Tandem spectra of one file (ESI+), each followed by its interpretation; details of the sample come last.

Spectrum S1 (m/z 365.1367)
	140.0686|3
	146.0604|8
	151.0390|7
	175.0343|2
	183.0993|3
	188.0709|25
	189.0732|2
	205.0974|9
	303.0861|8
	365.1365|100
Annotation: Ion formula probably C20H22NaO5+. This scan alone may not settle the call. Retention time: 1.0 min.

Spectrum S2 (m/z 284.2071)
	73.0288|3
	89.0599|100 [C4H9O2+]
	90.0633|4
	133.0860|71 [C6H13O3+]
	134.0892|5
	151.0964|5 [C6H15O4+]
	177.1123|11
	195.1229|4 [C8H19O5+ (C4H11NO lost)]
	239.1491|95 [C10H23O6+ (C2H7N lost)]
	240.1525|13
Annotation: Tentatively 3,6,9,12,15-Pentaoxaheptadecan-1-ol, CCOCCOCCOCCOCCOCCO (C12H26O6, [M+NH4]+). Class: Organooxygen compounds. Retention time: 1.1 min.
Structure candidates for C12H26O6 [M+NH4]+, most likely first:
  3,6,9,12,15-Pentaoxaheptadecan-1-ol, CCOCCOCCOCCOCCOCCO: 0.55
  something else: 0.45

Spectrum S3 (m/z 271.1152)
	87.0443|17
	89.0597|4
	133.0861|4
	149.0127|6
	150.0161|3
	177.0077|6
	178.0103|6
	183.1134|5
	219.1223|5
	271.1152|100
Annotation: Ion formula probably C11H20NaO6+. This scan alone may not settle the call. Retention time: 1.1 min.

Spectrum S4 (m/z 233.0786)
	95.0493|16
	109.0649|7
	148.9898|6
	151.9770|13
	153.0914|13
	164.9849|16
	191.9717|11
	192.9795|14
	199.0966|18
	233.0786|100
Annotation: Ion formula probably C11H14NaO4+. This scan alone may not settle the call. Retention time: 1.1 min.

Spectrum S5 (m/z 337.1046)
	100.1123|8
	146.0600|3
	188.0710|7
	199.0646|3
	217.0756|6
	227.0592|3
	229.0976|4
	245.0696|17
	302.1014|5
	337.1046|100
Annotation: Ion formula probably C18H18NaO5+. This scan alone may not settle the call. Retention time: 1.1 min.

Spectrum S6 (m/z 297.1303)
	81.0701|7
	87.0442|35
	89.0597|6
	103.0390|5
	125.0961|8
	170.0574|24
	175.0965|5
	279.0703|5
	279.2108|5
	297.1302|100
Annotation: By mass alone: 103.0390 C4H7O3+, 89.0597 C4H9O2+, 87.0442 C4H7O2+, 81.0701 C6H9+. Retention time: 1.0 min.

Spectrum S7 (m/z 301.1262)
	87.0442|25 [C4H7O2+]
	89.0599|55 [C4H9O2+]
	133.0861|28 [C6H13O3+]
	140.0685|16
	227.0227|16
	245.0333|11
	269.0995|43 [C11H18NaO6+ (CH4O lost)]
	270.1025|8
	283.1758|18
	301.1252|100 [precursor]
Annotation: Ion formula probably C12H22NaO7+. This ion alone may not settle the call. Retention time: 1.1 min.

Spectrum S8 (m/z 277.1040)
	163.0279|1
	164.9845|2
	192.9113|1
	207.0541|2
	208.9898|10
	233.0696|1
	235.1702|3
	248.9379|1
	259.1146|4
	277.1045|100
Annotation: Ion formula probably C10H22KO6+. This ion alone may not settle the call. Retention time: 1.1 min.

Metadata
Species: Homo sapiens
Mass spectrometer: Q Exactive
Time: day 4
Material: feces
Method: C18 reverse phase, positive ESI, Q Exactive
Extract: ethanol-water (9:1)
Keywords: SEED, untargeted metabolomics, fecal
Repository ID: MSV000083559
